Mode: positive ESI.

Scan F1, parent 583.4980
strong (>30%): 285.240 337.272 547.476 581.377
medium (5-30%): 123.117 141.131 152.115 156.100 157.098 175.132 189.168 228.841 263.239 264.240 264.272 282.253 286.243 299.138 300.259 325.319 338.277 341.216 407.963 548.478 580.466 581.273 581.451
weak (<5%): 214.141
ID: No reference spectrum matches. Formula: undetermined. Neutral losses: 2 H2O to 547.476. By mass alone: 123.117 C9H15+. RT = 8.9 min

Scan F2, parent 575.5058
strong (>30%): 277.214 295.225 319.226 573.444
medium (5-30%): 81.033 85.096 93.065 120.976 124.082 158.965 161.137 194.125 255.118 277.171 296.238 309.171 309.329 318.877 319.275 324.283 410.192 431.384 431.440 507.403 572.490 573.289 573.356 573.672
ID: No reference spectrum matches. Candidate ion formulas, none certain: C37H67O4+, score 0.13. RT = 9.3 min

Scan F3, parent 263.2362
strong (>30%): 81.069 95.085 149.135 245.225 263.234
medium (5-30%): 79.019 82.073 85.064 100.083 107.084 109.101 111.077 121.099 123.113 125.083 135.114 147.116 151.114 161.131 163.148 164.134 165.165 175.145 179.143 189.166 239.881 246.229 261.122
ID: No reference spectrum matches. Formula: undetermined. Neutral losses: H2O to 245.225. By mass alone: 163.148 C12H19+, 147.116 C11H15+, 109.101 C8H13+, 107.084 C8H11+, 95.085 C7H11+. RT = 8.3 min

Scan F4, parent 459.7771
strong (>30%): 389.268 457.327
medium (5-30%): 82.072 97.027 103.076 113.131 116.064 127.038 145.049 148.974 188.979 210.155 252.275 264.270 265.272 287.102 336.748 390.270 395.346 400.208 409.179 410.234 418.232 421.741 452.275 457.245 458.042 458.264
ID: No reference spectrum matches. Formula: undetermined. By mass alone: 113.131 C8H17+. RT = 8.6 min

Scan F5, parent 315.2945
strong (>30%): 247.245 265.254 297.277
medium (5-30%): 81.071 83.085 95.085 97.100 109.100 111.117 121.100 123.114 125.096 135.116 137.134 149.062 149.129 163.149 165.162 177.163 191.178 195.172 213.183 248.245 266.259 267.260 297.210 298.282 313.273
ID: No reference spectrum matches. Formula: undetermined. By mass alone: 111.117 C8H15+, 109.100 C8H13+, 97.100 C7H13+, 95.085 C7H11+, 83.085 C6H11+. RT = 7.2 min

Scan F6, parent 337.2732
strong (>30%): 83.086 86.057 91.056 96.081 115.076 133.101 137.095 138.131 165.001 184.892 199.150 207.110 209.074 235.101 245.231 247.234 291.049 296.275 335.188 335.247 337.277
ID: Ion formula C21H37O3+; adduct and structure open. RT = 8.9 min

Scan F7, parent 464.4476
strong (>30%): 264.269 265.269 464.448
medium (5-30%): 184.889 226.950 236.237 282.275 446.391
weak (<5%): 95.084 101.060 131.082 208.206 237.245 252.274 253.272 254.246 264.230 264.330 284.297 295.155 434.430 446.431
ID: Tentative composition C30H58NO2+. A better scan would help confirm this. RT = 8.7 min.
Peak formulas, by exact mass: 208.206 C14H26N+; 236.237 C16H30N+; 264.269 C18H34N+; 464.448 C30H58NO2+ precursor

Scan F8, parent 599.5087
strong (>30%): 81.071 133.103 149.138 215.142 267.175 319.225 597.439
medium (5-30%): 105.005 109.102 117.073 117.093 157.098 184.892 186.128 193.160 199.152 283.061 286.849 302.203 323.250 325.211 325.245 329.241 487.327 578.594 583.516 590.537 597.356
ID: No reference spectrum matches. Formula: undetermined. By mass alone: 109.102 C8H13+, 81.071 C6H9+. RT = 9.0 min

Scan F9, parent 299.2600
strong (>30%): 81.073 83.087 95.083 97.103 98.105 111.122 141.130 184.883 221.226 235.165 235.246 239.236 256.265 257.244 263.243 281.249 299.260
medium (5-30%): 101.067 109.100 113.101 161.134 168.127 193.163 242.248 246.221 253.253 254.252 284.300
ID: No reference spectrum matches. Formula: undetermined. Neutral losses: H2O to 281.249, CH2O2 to 253.253. RT = 7.6 min

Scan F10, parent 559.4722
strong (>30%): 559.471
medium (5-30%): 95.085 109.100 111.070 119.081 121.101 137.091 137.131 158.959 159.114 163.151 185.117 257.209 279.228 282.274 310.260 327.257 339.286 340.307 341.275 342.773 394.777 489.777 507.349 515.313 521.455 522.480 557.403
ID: Tentative composition C36H63O4+. RT = 8.8 min

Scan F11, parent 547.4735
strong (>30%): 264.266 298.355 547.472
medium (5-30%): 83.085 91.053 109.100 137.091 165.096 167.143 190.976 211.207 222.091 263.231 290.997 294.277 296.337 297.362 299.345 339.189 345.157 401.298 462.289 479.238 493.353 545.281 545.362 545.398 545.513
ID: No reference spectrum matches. Formula: undetermined. By mass alone: 167.143 C11H19O+, 91.053 C7H7+, 83.085 C6H11+. RT = 9.8 min

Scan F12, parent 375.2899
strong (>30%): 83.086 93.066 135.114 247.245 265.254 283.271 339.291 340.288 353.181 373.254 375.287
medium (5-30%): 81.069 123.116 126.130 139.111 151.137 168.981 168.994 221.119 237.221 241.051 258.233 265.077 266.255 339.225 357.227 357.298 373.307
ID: Tentative composition C24H39O3+. Much of the strong signal is not assigned to this ion. RT = 7.2 min

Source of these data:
Species: Homo sapiens
Mass spectrometer: impact
Sample: extract: ethanol-water (9:1); method: C18 reverse phase, ESI positive, Maxis Impact HD; time: day 2; material: feces; clinical group: healthy
Study: Malawi Legume Study
